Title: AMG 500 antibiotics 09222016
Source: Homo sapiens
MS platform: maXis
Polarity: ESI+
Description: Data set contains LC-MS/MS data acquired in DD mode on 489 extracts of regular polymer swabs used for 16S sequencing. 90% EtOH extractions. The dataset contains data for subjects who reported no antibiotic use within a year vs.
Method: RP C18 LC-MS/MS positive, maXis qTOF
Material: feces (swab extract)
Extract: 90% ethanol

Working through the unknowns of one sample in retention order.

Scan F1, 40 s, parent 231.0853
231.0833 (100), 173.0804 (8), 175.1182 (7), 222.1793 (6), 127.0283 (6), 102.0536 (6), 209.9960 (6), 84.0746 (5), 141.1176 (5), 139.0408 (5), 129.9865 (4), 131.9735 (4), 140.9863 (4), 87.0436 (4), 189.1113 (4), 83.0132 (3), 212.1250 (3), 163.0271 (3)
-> By mass alone: 87.0436 C4H7O2+, 83.0132 C4H3O2+. Formula: undetermined. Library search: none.

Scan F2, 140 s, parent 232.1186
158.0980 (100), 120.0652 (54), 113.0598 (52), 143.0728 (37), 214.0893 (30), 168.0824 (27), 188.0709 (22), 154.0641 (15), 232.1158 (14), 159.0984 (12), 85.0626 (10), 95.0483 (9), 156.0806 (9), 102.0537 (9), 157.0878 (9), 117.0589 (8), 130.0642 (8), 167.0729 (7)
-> Best ion formula, uncertain: C10H18NO5+. This spectrum alone may not be enough to confirm it. Some main peaks are unassigned, so the spectrum may be mixed.

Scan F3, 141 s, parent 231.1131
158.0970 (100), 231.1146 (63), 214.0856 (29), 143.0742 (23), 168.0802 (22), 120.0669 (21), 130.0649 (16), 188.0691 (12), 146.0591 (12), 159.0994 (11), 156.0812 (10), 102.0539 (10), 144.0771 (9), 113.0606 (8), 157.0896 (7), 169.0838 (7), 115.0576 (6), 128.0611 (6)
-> Precursor loses NH3 to 214.0856, C2H5NO2 to 156.0812. Ranked ion formulas (unconfirmed): C13H15N2O2+ 0.91. If right, neutral C13H14N2O2, [M+H]+. If C13H15N2O2+: assigned ions: 214.0856 C13H12NO2+, 168.0802 C12H10N+, 158.0970 C11H12N+, 156.0812 C11H10N+, 130.0649 C9H8N+, 113.0606 C6H9O2+. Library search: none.

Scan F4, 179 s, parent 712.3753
193.0509 (100), 89.0594 (76, C4H9O2+), 133.0863 (61, C6H13O3+), 237.0769 (47, C12H13O5+), 149.0257 (35), 177.1115 (30, C8H17O4+), 188.1044 (30), 712.3805 (26, C32H58NO16+ (precursor)), 210.1190 (19), 155.0995 (16), 695.3503 (14, C32H55O16+ loss of NH3), 199.1240 (14), 221.1373 (13), 87.0450 (13, C4H7O2+), 696.3429 (11, C31H54NO16+ loss of CH4), 353.2139 (11, C26H27N+•), 325.1277 (10, C16H21O7+), 164.1077 (10, C10H14NO+)
-> The ion is C32H58NO16+. Confidence 0.97.

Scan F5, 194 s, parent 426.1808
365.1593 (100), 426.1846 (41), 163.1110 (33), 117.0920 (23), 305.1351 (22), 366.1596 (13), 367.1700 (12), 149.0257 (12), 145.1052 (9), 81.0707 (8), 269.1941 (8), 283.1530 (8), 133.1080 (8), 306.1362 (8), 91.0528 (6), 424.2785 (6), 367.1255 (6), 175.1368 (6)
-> Best ion formula, uncertain: C19H30NaO9+. What was isolated is the M+1 isotope of that ion. Confidence 0.69.

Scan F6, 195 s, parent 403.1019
193.0497 (100, C10H9O4+), 359.0771 (44, C18H15O8+ loss of C2H4O), 385.0932 (28, C20H17O8+ loss of H2O), 149.0244 (25, C8H5O3+), 237.0784 (21), 360.0829 (16), 194.0561 (11), 341.0620 (8), 386.0956 (7), 89.0608 (6), 369.2502 (5), 401.2183 (4), 342.0644 (4), 150.0248 (4), 401.2794 (3), 283.1538 (3), 297.0472 (3), 192.8222 (3)
-> Likely formula C20H18O9 ([M+H]+, ion C20H19O9+). A better scan would help confirm this. Confidence 0.75.
Candidates for C20H18O9 [M+H]+, with the chance of each: 25% O=C(O)c1ccc(C(=O)OCCOC(=O)c2ccc(C(=O)OCCO)cc2)cc1; 24% O=C(O)c1ccccc1C(=O)OCCOCCOC(=O)c1ccccc1C(=O)O; 3% O=C(O)c1ccccc1C(=O)OC(=O)c1ccccc1C(=O)OCCOCCO; 48% none of these

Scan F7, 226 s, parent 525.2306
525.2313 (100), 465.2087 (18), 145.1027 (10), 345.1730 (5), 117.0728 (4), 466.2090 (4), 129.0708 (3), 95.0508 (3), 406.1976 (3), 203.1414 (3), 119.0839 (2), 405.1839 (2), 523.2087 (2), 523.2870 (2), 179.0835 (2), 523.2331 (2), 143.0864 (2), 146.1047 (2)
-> Best ion formula, uncertain: C24H38NaO11+. A better scan would help confirm this.

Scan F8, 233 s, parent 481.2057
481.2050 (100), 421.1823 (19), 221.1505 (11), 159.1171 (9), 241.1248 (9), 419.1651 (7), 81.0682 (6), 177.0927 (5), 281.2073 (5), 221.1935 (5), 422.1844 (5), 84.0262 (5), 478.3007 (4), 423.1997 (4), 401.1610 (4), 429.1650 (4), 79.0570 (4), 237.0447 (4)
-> Precursor loses C2H4O2 to 421.1823. By mass alone: 159.1171 C12H15+. Formula: undetermined. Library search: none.

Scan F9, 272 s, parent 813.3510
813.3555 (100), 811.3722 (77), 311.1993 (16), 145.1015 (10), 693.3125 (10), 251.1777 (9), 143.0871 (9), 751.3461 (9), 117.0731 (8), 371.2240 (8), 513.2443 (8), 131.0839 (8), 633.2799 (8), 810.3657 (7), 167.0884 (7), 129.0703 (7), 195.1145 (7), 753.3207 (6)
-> By mass alone: 145.1015 C11H13+, 129.0703 C10H9+. Formula: undetermined. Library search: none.

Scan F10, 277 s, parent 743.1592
193.0506 (100, C10H9O4+), 149.0245 (54), 385.0905 (24, C20H17O8+), 577.1354 (16, C30H25O12+), 405.1623 (9), 741.3659 (8), 194.0531 (8), 725.1519 (8, C38H29O15+ loss of H2O), 578.1396 (8), 699.3322 (7), 423.1754 (7, C32H23O+), 150.0278 (5), 726.1543 (4), 89.0620 (4), 199.1697 (4), 341.0634 (3), 739.3110 (3), 277.0053 (3)
-> Likely formula C38H30O16 ([M+H]+, ion C38H31O16+). Confidence 0.89.
Candidates for C38H30O16 [M+H]+, with the chance of each: 36% O=C(O)c1ccc(C(=O)OCCOC(=O)c2ccc(C(=O)OCCOC(=O)c3ccc(C(=O)OCCOC(=O)c4ccc(C(=O)O)cc4)cc3)cc2)cc1; 7% O=C(O)c1ccccc1C(=O)OCCOC(=O)c1ccccc1C(=O)OCCOC(=O)c1ccccc1C(=O)OCCOC(=O)c1ccccc1C(=O)O (in silico); 57% none of these

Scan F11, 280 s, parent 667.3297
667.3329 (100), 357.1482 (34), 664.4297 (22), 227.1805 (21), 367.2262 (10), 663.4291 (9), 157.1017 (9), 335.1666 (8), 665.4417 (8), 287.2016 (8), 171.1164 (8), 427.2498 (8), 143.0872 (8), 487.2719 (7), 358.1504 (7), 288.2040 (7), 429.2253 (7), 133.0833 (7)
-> By mass alone: 171.1164 C13H15+, 157.1017 C12H13+. Formula: undetermined. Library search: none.

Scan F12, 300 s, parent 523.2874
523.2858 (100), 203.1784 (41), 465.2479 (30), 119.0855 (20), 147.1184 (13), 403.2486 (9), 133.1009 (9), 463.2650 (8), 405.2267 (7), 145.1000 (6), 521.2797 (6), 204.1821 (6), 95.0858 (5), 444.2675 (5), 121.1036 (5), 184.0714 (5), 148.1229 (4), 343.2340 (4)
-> Precursor loses C2H4O2 to 463.2650. By mass alone: 133.1009 C10H13+, 119.0855 C9H11+, 95.0858 C7H11+. Formula: undetermined. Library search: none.

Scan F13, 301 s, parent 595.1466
577.1340 (100, C30H25O12+ loss of H2O), 149.0232 (43, C8H5O3+), 578.1364 (29), 193.0510 (21), 194.0557 (6), 133.0969 (6), 102.0663 (5), 150.0273 (4), 206.0658 (4), 577.0463 (4), 385.0977 (4), 411.1088 (4), 579.1483 (4), 177.0499 (4), 199.1316 (4), 264.0236 (3), 221.0283 (3), 147.0414 (3)
-> Best ion formula, uncertain: C30H27O13+. Confidence 0.57.

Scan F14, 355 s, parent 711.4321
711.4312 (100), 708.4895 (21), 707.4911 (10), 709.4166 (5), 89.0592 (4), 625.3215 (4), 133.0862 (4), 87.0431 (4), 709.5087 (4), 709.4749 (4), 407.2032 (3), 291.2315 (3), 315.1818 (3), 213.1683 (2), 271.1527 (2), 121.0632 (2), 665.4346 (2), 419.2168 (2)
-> By mass alone: 133.0862 C6H13O3+, 89.0592 C4H9O2+. Commonly read as 133.0862 (polyethylene glycol unit), 89.0592 (polyethylene glycol unit), though other structures fit. Formula: undetermined. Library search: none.

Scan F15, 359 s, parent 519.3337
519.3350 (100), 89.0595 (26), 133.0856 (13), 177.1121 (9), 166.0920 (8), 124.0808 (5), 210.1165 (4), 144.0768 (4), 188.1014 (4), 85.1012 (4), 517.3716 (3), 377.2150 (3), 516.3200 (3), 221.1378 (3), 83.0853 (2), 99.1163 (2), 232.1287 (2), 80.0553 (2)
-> By mass alone: 144.0768 C5H10N3O2+, 99.1163 C7H15+, 89.0595 C4H9O2+, 85.1012 C6H13+, 83.0853 C6H11+. Commonly read as 89.0595 (polyethylene glycol unit), though other structures fit. Formula: undetermined. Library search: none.

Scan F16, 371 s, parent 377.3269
89.0598 (100), 195.1214 (73), 133.0862 (69), 377.3242 (27, C21H45O5+ (precursor)), 85.1007 (23, C6H13+), 107.0664 (22), 196.1248 (19), 177.1114 (16), 99.1175 (14, C7H15+), 255.2336 (13), 151.0937 (10), 134.0886 (9), 109.1024 (9), 245.0907 (8), 90.0621 (8), 316.6979 (8), 107.0870 (7), 222.0218 (7)
-> Likely formula C21H44O5 ([M+H]+, ion C21H45O5+). A better scan would help confirm this. Confidence 0.92.
Candidates for C21H44O5 [M+H]+, with the chance of each: 43% 2-[2-[2-(2-tridecoxyethoxy)ethoxy]ethoxy]ethanol, CCCCCCCCCCCCCOCCOCCOCCOCCO; 57% none of these

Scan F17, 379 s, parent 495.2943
495.2927 (100, C25H44NaO8+ (precursor)), 435.2698 (18, C23H40NaO6+ loss of C2H4O2), 493.3189 (17), 98.9844 (12), 95.0860 (10, C7H11+), 233.2285 (9), 492.3070 (8), 89.0593 (8, C4H9O2+), 79.0525 (5), 121.1021 (5, C9H13+), 433.2910 (5, C24H42NaO5+ loss of CH2O3), 93.0681 (5), 107.0850 (5, C8H11+), 149.1315 (5), 101.0593 (5, C5H9O2+), 177.1195 (4), 251.0431 (4), 81.0694 (4, C6H9+)
-> Best ion formula, uncertain: C25H44NaO8+. Confidence 0.73.

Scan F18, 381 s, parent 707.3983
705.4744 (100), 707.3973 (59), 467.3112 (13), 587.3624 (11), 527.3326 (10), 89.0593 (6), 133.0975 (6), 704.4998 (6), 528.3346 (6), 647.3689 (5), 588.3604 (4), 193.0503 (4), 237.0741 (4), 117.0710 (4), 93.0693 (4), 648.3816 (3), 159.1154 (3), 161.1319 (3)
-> By mass alone: 133.0975 C5H13N2O2+, 89.0593 C4H9O2+. Formula: undetermined. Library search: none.

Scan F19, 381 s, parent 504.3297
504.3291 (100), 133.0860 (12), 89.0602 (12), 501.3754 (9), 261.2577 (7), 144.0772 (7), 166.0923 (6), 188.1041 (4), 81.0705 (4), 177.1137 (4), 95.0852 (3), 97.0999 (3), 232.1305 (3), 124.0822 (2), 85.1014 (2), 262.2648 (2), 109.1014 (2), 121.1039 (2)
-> By mass alone: 133.0860 C6H13O3+, 109.1014 C8H13+, 95.0852 C7H11+, 89.0602 C4H9O2+, 85.1014 C6H13+, 81.0705 C6H9+. Commonly read as 133.0860 (polyethylene glycol unit), 89.0602 (polyethylene glycol unit), though other structures fit. Formula: undetermined. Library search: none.

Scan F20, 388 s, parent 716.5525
716.5518 (100, C36H78NO12+ (precursor)), 699.5262 (43, C36H75O12+ loss of NH3), 133.0861 (43, C6H13O3+), 89.0595 (40, C4H9O2+), 177.1123 (26, C8H17O4+), 700.5303 (16), 285.2791 (12, C18H37O2+), 221.1378 (12, C10H21O5+), 329.3058 (11, C20H41O3+), 85.1009 (9, C6H13+), 503.3065 (8, C22H47O12+), 265.1650 (5, C12H25O6+), 97.1022 (4, C7H13+), 309.1888 (4), 134.0915 (4), 655.4968 (4, C34H71O11+ loss of C2H7NO), 241.2560 (4), 611.4721 (3, C32H67O10+)
-> Tentatively CCCCCCCCCCCCCCOCCOCCOCCOCCOCCOCCOCCOCCOCCOCCOCCO or a related isomer (C36H74O12, [M+NH4]+). Likely class: Organooxygen compounds. Confidence 0.52.
Candidates for C36H74O12 [M+NH4]+, with the chance of each: 38% CCCCCCCCCCCCCCOCCOCCOCCOCCOCCOCCOCCOCCOCCOCCOCCO; 62% none of these

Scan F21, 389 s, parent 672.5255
672.5264 (100, C34H74NO11+ (precursor)), 655.4999 (60, C34H71O11+ loss of NH3), 89.0600 (55, C4H9O2+), 133.0865 (44, C6H13O3+), 177.1127 (28, C8H17O4+), 285.2791 (19, C18H37O2+), 656.5040 (16), 221.1393 (13, C10H21O5+), 329.3081 (11, C23H39N+•), 459.2786 (10, C20H43O11+), 85.1021 (9, C6H13+), 117.0911 (7, C6H13O2+), 313.2898 (7, C23H37+), 265.1634 (6, C12H25O6+), 197.2257 (6, C14H29+), 657.5024 (5), 184.0751 (4, C12H10NO+), 283.1782 (4)
-> Tentatively CCCCCCCCCCCCCCOCCOCCOCCOCCOCCOCCOCCOCCOCCOCCO or a related isomer (C34H70O11, [M+NH4]+). Confidence 0.52.
Candidates for C34H70O11 [M+NH4]+, with the chance of each: 30% CCCCCCCCCCCCCCOCCOCCOCCOCCOCCOCCOCCOCCOCCOCCO; 70% none of these

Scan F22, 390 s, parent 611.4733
89.0598 (100, C4H9O2+), 133.0862 (85, C6H13O3+), 609.3612 (74), 177.1119 (43, C8H17O4+), 269.2485 (22, C17H33O2+), 285.2792 (14, C18H37O2+), 85.1009 (13, C6H13+), 197.2272 (12, C14H29+), 415.2546 (12, C18H39O10+), 117.0913 (9, C6H13O2+), 221.1399 (9), 329.3070 (8, C20H41O3+), 611.4714 (7, C32H67O10+ (precursor)), 608.3848 (7), 489.3176 (7), 99.1157 (7), 134.0898 (7), 127.1477 (6, C9H19+)
-> Tentatively CCCCCCCCCCCCCCOCCOCCOCCOCCOCCOCCOCCOCCOCCO or a related isomer (C32H66O10, [M+H]+). Confidence 0.51.
Candidates for C32H66O10 [M+H]+, with the chance of each: 40% CCCCCCCCCCCCCCOCCOCCOCCOCCOCCOCCOCCOCCOCCO; 60% none of these

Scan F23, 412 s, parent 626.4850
283.2638 (100, C18H35O2+), 284.2673 (18), 89.0594 (17, C4H9O2+), 133.0858 (15, C6H13O3+), 626.4858 (9, C32H68NO10+ (precursor)), 609.4580 (8, C32H65O10+ loss of NH3), 177.1127 (8, C8H17O4+), 610.4617 (3), 221.1384 (2), 117.0897 (2)
-> Likely CCCCCCCCCCCCCCCC(=O)OCCOCCOCCOCCOCCOCCOCCOCCO or a close isomer (C32H64O10, [M+NH4]+). Likely class: Fatty Acyls. Confidence 0.78.
Candidates for C32H64O10 [M+NH4]+, with the chance of each: 78% CCCCCCCCCCCCCCCC(=O)OCCOCCOCCOCCOCCOCCOCCOCCO; 22% none of these

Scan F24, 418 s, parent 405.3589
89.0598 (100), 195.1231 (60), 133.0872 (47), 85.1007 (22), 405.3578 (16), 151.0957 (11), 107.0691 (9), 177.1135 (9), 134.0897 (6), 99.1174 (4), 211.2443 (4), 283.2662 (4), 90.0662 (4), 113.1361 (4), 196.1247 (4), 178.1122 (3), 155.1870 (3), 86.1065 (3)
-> By mass alone: 89.0598 C4H9O2+, 85.1007 C6H13+. Commonly read as 89.0598 (polyethylene glycol unit), though other structures fit. Formula: undetermined. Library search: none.

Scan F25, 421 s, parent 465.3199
465.3186 (100, C25H46NaO6+ (precursor)), 405.2974 (13, C23H42NaO4+ loss of C2H4O2), 109.1021 (4, C8H13+), 133.0867 (4), 195.1263 (4), 239.1506 (3), 165.0905 (3, C10H13O2+), 89.0599 (3), 107.0869 (3), 81.0686 (2), 406.3032 (2), 145.1047 (2), 382.3413 (2), 449.3869 (2), 345.2733 (2), 151.1473 (2, C11H19+), 463.4103 (2), 85.1049 (2)
-> Best ion formula, uncertain: C25H46NaO6+. Confidence 0.58.
